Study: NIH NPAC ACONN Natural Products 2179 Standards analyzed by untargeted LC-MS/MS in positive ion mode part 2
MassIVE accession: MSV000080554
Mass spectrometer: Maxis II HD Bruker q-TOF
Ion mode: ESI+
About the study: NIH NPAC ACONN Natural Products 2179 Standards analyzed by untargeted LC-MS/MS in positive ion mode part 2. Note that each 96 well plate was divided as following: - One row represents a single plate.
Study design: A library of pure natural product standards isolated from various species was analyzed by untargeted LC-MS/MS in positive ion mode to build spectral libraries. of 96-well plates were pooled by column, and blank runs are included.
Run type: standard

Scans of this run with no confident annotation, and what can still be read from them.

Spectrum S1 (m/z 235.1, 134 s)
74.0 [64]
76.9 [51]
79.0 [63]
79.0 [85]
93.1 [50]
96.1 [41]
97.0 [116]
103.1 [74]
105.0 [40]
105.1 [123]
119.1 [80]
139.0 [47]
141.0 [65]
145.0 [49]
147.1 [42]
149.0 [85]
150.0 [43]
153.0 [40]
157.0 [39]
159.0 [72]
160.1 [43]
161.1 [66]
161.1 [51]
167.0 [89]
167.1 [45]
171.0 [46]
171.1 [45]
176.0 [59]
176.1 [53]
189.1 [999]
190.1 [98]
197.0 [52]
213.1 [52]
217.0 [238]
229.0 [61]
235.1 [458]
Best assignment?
Tentative composition C12H11O5+.
Candidates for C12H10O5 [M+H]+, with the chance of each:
  Cc1c(CC(=O)O)c(=O)oc2cc(O)ccc12 0.15
  none of these 0.85

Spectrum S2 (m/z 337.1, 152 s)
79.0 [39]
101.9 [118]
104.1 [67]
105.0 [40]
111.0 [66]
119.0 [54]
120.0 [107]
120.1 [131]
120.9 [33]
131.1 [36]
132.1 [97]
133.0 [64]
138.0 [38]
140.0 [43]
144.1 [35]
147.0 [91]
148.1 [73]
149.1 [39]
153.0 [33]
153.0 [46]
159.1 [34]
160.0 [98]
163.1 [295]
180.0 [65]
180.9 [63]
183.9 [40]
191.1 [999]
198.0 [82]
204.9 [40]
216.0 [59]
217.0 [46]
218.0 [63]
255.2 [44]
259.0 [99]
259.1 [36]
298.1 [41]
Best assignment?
Tentative composition C17H21O7+.

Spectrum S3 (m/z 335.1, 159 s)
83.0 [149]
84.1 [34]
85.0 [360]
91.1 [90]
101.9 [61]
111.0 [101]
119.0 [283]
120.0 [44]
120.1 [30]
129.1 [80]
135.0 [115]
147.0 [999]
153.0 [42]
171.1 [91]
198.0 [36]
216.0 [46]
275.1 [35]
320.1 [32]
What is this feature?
Tentative composition C17H19O7+.

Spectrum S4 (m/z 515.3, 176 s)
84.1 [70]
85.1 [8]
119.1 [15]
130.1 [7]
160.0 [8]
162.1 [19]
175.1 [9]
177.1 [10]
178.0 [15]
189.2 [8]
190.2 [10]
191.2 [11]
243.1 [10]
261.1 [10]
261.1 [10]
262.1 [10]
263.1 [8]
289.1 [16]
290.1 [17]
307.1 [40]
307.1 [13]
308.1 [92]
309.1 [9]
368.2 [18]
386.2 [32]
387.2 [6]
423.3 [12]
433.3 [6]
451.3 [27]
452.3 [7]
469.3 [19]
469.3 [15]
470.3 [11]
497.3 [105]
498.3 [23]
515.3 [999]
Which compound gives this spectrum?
Ion C28H39N2O7+, likely [M+H]+ of C28H38N2O7; structure open. This scan alone may not settle the call.
Candidates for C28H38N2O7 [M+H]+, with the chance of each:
  CC(C)=CCCC(C)=CCCC1(C)Oc2c(c(O)cc3c2CN(C(CCC(N)=O)C(=O)O)C3=O)CC1O 0.36
  none of these 0.64

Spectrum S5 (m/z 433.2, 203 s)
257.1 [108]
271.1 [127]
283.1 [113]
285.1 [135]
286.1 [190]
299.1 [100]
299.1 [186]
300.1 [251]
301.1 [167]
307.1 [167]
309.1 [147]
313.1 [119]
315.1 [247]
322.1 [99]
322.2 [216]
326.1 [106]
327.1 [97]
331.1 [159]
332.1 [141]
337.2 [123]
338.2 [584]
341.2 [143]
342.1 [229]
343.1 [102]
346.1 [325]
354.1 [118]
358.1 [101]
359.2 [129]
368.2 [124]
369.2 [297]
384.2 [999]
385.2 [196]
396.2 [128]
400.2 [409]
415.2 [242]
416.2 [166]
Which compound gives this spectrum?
Likely Schizandrin, COc1cc2c(c(OC)c1OC)-c1c(cc(OC)c(OC)c1OC)CC(C)(O)C(C)C2 (C24H32O7, [M+H]+).
Candidates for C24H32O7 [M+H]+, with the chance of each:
  Schizandrin, COc1cc2c(c(OC)c1OC)-c1c(cc(OC)c(OC)c1OC)CC(C)(O)C(C)C2 0.81
  COc1cc2c(c(OC)c1OC)-c1c(cc(OC)c(OC)c1OC)C(O)C(C)C(C)C2 0.03
  COc1cc2c(c(O)c1OC)-c1c(cc(OC)c(OC)c1OC)CC(C)(O)C(C)(C)C2 0.03
  none of these 0.13

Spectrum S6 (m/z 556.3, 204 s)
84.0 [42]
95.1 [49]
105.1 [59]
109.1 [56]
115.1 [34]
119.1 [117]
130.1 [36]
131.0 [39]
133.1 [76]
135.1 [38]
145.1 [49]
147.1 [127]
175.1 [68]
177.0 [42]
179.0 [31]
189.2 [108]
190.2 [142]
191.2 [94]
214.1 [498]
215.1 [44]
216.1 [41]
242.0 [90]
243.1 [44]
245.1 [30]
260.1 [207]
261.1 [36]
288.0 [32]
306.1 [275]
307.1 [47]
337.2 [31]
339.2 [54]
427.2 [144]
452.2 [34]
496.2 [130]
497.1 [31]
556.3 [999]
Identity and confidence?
Tentative composition C30H38NO9+.

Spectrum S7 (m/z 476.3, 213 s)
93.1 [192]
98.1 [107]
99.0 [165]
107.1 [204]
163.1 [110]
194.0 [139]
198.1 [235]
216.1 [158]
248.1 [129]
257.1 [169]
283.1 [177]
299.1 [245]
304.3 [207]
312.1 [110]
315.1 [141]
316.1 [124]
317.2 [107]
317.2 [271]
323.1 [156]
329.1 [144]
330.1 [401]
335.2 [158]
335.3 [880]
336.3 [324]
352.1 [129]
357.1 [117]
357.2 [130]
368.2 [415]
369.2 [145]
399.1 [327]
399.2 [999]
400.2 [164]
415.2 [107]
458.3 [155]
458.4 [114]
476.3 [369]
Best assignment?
Tentative composition C23H43NO7P+.

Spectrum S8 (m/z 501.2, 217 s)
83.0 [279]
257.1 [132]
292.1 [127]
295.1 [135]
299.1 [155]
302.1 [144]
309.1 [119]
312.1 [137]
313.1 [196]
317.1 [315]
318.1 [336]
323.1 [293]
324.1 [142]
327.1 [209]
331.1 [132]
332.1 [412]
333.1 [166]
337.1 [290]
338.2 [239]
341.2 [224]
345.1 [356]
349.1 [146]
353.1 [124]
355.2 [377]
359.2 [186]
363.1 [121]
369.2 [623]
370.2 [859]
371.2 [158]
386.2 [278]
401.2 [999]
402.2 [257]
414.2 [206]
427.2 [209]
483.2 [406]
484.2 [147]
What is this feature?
[M+H]+ of C28H36O8; probably Angeloylgomisin H, CC=C(C)C(=O)Oc1c(OC)c(OC)cc2c1-c1c(cc(OC)c(OC)c1OC)CC(C)(O)C(C)C2 or a near isomer. Class: Tannins.
Candidates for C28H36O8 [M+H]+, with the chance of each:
  Angeloylgomisin H, CC=C(C)C(=O)Oc1c(OC)c(OC)cc2c1-c1c(cc(OC)c(OC)c1OC)CC(C)(O)C(C)C2 0.31
  CC=C(C)C(=O)Oc1c(OC)c(OC)cc2c1-c1c(cc(OC)c(OC)c1OC)C(O)C(C)C(C)C2 0.19
  CC=C(C)C(=O)Oc1cc2c(c(OC)c1OC)-c1c(cc(OC)c(OC)c1OC)CC(C)(O)C(C)C2 0.04
  CC=C(C)C(=O)OC1(C)Cc2cc(OC)c(OC)c(OC)c2-c2c(cc(OC)c(OC)c2O)CC1C 0.03
  none of these 0.43

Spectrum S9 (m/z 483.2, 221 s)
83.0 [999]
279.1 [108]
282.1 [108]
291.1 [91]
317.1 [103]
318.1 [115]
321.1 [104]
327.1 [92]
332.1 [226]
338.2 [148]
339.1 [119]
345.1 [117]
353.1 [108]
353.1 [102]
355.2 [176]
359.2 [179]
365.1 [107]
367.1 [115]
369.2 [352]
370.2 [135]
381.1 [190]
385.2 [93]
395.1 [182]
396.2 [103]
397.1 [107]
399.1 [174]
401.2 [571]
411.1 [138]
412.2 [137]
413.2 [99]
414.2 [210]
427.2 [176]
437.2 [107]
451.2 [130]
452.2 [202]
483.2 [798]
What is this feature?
[M+H-H2O]+ of C28H36O8; a weak lead is Angeloylgomisin H, CC=C(C)C(=O)Oc1c(OC)c(OC)cc2c1-c1c(cc(OC)c(OC)c1OC)CC(C)(O)C(C)C2 or something close to it. This ion alone may not settle the call.

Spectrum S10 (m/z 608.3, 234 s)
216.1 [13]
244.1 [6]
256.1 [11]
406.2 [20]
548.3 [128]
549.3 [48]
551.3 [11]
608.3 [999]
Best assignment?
Tentative composition C32H43NNaO9+.

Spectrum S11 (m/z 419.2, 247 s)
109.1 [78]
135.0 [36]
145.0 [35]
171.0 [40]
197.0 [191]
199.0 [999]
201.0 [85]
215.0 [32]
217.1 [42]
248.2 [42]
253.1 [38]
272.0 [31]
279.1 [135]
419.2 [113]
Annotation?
Tentative composition C23H28ClO5+.
Candidates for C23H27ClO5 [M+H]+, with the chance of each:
  CC(=CCc1c(O)c(Cl)c(C)c(C=O)c1O)CCC=C(C)C1=CC(=O)C(C)(C)O1 0.36
  none of these 0.64

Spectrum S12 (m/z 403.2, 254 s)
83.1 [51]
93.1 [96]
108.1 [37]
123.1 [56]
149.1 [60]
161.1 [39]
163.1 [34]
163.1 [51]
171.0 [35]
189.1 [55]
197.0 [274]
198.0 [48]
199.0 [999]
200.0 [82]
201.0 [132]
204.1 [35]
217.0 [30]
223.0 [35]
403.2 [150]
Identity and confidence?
Ion C23H28ClO4+, likely [M+H]+ of C23H27ClO4; structure open.
Candidates, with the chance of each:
  Ilicicolin E, CC(C=CC1(C)C(C)C=CC(=O)C1C)=CCc1c(O)c(Cl)c(C)c(C=O)c1O as [M+H]+ 0.15
  Ascofuranone, CC(=CCc1c(O)c(Cl)c(C)c(C=O)c1O)CCC=C(C)C1CC(=O)C(C)(C)O1 as [M+H-H2O]+ 0.08
  C=C(C=CC1(C)C(C)CCC(=O)C1C)C(O)Cc1c(O)c(Cl)c(C)c(C=O)c1O as [M+H-H2O]+ 0.05
  CC(C=CC1(C)C(C)=CCC(=O)C1C)=CCc1c(O)c(Cl)c(C)c(C=O)c1O as [M+H]+ 0.05
  none of these 0.67
